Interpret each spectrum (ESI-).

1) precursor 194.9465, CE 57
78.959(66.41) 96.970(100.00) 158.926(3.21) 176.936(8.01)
Reads as inorganic or metal-containing ion. Confidence 0.80. Retention time: 561 s.

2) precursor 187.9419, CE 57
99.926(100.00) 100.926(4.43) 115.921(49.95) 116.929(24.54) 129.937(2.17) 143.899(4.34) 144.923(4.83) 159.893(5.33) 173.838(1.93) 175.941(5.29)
Reads as inorganic or metal-containing ion. Confidence 0.80. Retention time: 571 s.

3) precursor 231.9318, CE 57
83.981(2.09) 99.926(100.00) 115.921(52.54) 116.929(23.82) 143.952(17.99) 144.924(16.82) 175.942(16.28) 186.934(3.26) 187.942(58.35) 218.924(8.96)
Reads as inorganic or metal-containing ion. Confidence 0.80. Retention time: 573 s.

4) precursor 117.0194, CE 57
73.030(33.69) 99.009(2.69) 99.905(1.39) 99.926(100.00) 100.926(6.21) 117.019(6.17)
Likely Succinic acid, O=C(O)CCC(=O)O (C4H6O4, [M-H]-). The spectrum may be mixed. Retention time: 572 s.

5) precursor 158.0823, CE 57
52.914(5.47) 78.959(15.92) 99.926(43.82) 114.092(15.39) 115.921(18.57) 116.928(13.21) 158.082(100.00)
Reads as inorganic or metal-containing ion. Confidence 0.80. Retention time: 571 s.

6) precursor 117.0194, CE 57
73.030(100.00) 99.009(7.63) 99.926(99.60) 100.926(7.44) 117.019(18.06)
Likely Succinic acid, O=C(O)CCC(=O)O (C4H6O4, [M-H]-). Confidence 0.75. Retention time: 562 s.
Peak formulas, by exact mass: m/z 73.030 C3H5O2- | m/z 99.009 C4H3O3- | m/z 117.019 C4H5O4- precursor
Ranked candidates for C4H6O4 [M-H]-: Succinic acid, O=C(O)CCC(=O)O, p=0.75 | none of these, p=0.25

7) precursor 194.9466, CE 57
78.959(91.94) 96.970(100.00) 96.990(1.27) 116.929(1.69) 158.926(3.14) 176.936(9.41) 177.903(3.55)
Reads as inorganic or metal-containing ion. Confidence 0.80. Retention time: 570 s.

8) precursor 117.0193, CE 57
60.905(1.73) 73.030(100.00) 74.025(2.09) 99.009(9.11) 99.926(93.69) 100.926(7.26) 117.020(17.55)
Likely Succinic acid, O=C(O)CCC(=O)O (C4H6O4, [M-H]-). Confidence 0.75. Retention time: 567 s.
Peak formulas, by exact mass: m/z 73.030 C3H5O2- | m/z 99.009 C4H3O3- | m/z 117.020 C4H5O4- precursor
Ranked candidates for C4H6O4 [M-H]-: Succinic acid, O=C(O)CCC(=O)O, p=0.75 | none of these, p=0.25

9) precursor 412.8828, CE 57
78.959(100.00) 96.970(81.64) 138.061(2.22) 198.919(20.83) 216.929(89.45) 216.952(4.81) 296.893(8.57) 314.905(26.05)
Reads as inorganic or metal-containing ion. Confidence 0.80. Retention time: 564 s.

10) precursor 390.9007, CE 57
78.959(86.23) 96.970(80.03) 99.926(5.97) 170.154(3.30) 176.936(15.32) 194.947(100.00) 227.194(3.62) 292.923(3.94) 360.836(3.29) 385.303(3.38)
Reads as inorganic or metal-containing ion. Confidence 0.80. Retention time: 562 s.

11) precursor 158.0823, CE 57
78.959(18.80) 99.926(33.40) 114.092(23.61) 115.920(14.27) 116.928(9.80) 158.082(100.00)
Reads as inorganic or metal-containing ion. Confidence 0.80. Retention time: 576 s.

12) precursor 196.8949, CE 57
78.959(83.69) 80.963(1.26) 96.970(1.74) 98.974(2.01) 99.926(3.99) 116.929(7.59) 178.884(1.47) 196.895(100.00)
Reads as inorganic or metal-containing ion. Confidence 0.80. Retention time: 563 s.

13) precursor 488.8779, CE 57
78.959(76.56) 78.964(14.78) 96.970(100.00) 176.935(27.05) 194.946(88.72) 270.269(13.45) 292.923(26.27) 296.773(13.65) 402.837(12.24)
Reads as inorganic or metal-containing ion. Confidence 0.80. Retention time: 558 s.

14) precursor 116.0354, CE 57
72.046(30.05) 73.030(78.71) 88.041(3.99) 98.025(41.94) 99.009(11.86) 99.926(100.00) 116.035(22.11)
Composition C4H6NO3-; not identified further. Confidence 1.00. Retention time: 563 s.
Peak formulas, by exact mass: m/z 72.046 C3H6NO- | m/z 73.030 C3H5O2- | m/z 98.025 C4H4NO2- | m/z 99.009 C4H3O3- | m/z 116.035 C4H6NO3- precursor

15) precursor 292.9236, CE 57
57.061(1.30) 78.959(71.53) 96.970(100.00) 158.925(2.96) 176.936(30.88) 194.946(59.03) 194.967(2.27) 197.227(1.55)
Reads as inorganic or metal-containing ion. Confidence 0.80. Retention time: 561 s.

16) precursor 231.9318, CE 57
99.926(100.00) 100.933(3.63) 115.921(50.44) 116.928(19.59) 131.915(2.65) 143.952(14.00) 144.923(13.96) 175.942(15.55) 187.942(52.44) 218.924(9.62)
Reads as inorganic or metal-containing ion. Confidence 0.80. Retention time: 564 s.

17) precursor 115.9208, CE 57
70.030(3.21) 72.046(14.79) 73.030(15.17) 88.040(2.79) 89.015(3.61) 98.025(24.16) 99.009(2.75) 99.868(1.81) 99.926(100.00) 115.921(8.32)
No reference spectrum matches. Formula: undetermined. Retention time: 578 s.

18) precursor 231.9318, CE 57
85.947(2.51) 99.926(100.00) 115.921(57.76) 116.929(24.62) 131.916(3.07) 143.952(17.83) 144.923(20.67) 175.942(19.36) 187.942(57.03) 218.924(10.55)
Reads as inorganic or metal-containing ion. Confidence 0.80. Retention time: 577 s.

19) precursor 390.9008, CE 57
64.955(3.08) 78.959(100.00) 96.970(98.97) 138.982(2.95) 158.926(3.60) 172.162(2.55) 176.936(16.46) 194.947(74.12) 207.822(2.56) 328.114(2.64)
Reads as inorganic or metal-containing ion. Confidence 0.80. Retention time: 558 s.

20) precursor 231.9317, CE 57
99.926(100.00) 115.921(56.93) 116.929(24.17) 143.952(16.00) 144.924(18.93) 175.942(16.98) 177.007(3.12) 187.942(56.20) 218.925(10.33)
Reads as inorganic or metal-containing ion. Confidence 0.80. Retention time: 568 s.

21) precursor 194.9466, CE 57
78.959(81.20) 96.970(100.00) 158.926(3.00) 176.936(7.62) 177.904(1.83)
Reads as inorganic or metal-containing ion. Confidence 0.80. Retention time: 575 s.

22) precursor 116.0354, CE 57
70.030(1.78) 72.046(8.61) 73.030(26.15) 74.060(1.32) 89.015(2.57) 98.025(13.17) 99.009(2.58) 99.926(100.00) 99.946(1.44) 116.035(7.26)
Composition C4H6NO3-; not identified further. Some main peaks are unassigned, so the spectrum may be mixed. The spectrum may be mixed. Retention time: 572 s.

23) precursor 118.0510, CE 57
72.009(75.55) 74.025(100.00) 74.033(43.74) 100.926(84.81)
Likely threonine, CC(O)C(N)C(=O)O (C4H9NO3, [M-H]-). Confidence 0.89. Retention time: 557 s.
Peak formulas, by exact mass: m/z 72.009 C2H2NO2- | m/z 74.025 C2H4NO2- glycinate
Ranked candidates for C4H9NO3 [M-H]-: threonine, CC(O)C(N)C(=O)O, p=0.89 | 2,3-dihydroxybutanamide, CC(O)C(O)C(N)=O, p=0.04 | none of these, p=0.07

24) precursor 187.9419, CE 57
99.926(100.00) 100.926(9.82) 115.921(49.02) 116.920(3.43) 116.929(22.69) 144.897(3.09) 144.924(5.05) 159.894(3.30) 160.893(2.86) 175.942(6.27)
Reads as inorganic or metal-containing ion. Confidence 0.80. Retention time: 576 s.

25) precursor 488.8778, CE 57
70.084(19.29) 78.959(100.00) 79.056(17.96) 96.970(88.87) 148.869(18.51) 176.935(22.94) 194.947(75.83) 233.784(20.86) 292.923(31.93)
Reads as inorganic or metal-containing ion. Confidence 0.80. Retention time: 563 s.

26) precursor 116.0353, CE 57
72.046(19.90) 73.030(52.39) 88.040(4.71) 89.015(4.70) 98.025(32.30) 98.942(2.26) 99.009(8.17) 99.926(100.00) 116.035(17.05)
Composition C4H6NO3-; not identified further. Confidence 1.00. Retention time: 567 s.
Peak formulas, by exact mass: m/z 72.046 C3H6NO- | m/z 73.030 C3H5O2- | m/z 88.040 C3H6NO2- | m/z 98.025 C4H4NO2- | m/z 99.009 C4H3O3- | m/z 116.035 C4H6NO3- precursor

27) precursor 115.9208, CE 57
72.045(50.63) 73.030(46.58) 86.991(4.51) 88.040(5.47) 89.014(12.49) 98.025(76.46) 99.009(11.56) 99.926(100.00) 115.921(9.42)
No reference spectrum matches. Formula: undetermined. The spectrum may be mixed. Retention time: 563 s.

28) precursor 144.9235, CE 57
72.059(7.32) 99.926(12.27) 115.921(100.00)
Reads as inorganic or metal-containing ion. This scan alone may not settle the call. Confidence 0.78. Retention time: 574 s.

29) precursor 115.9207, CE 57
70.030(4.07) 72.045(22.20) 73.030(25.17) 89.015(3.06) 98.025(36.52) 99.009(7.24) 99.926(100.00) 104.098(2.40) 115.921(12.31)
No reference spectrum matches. Formula: undetermined. The spectrum may be mixed. Retention time: 568 s.

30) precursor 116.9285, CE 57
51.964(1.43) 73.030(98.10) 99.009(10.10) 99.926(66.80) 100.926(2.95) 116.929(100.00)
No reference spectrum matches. Formula: undetermined. The spectrum may be mixed. Retention time: 560 s.

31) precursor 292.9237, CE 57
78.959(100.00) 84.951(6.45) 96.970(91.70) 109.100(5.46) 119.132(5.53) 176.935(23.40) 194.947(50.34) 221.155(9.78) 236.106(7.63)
Reads as inorganic or metal-containing ion. Confidence 0.80. Retention time: 573 s.

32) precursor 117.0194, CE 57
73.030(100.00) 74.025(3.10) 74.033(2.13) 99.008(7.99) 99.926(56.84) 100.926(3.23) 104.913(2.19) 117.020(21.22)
Likely Succinic acid, O=C(O)CCC(=O)O (C4H6O4, [M-H]-). Confidence 0.75. Retention time: 558 s.
Peak formulas, by exact mass: m/z 73.030 C3H5O2- | m/z 99.008 C4H3O3- | m/z 117.020 C4H5O4- precursor
Ranked candidates for C4H6O4 [M-H]-: Succinic acid, O=C(O)CCC(=O)O, p=0.75 | none of these, p=0.25

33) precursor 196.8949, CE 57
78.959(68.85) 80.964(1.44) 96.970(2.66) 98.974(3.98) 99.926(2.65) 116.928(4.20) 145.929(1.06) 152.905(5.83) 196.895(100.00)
Reads as inorganic or metal-containing ion. Confidence 0.80. Retention time: 573 s.

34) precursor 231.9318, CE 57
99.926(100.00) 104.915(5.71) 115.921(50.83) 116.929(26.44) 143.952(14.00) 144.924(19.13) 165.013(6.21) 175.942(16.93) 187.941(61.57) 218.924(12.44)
Reads as inorganic or metal-containing ion. Confidence 0.80. Retention time: 559 s.

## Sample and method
Study organism: Eggerthella lenta
Instrument: Thermo Q Exactive HF hybrid Orbitrap
Run details: strain: c; chromatography: HILIC; ACQUITY UPLC BEH Amide (150 x 2.1mm,1.7um); time point: TP4; material: Bacterial culture supernatant; time: 56
Title: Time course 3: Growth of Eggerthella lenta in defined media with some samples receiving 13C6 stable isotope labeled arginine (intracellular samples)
